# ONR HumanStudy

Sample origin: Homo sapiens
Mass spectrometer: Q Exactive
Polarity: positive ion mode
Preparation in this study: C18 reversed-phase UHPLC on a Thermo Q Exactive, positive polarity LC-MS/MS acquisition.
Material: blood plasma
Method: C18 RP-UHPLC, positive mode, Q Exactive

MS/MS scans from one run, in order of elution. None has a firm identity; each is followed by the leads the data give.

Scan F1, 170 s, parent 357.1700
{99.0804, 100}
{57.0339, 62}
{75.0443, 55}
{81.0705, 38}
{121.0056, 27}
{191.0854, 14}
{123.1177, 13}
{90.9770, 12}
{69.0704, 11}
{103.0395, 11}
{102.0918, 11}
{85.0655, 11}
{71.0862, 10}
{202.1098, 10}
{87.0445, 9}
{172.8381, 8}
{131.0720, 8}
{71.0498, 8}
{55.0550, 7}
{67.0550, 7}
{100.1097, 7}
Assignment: Small ions: 123.1177 C9H15+, 103.0395 C4H7O3+, 102.0918 C5H12NO+, 87.0445 C4H7O2+, 85.0655 C5H9O+, 81.0705 C6H9+, 75.0443 C3H7O2+, 71.0862 C5H11+, 71.0498 C4H7O+, 69.0704 C5H9+, 67.0550 C5H7+, 57.0339 C3H5O+, 55.0550 C4H7+.

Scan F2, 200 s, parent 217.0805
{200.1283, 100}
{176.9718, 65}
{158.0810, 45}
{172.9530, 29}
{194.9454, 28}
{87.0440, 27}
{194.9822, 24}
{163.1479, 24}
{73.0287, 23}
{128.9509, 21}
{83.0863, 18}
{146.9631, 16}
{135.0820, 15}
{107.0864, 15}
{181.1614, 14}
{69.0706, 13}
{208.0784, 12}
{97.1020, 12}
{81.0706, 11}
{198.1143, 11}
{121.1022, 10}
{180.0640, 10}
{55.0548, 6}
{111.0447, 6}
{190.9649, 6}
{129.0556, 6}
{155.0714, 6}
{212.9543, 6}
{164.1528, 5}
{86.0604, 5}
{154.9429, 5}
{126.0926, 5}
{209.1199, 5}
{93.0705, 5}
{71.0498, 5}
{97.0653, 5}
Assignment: Small ions: 87.0440 C4H7O2+, 86.0604 C4H8NO+, 73.0287 C3H5O2+.

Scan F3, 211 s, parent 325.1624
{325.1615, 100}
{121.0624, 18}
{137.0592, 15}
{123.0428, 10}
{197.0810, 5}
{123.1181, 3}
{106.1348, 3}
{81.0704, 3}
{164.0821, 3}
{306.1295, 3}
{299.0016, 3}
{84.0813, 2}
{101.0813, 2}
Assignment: Small ions: 101.0813 C3H9N4+, 84.0813 C5H10N+, 81.0704 C6H9+.
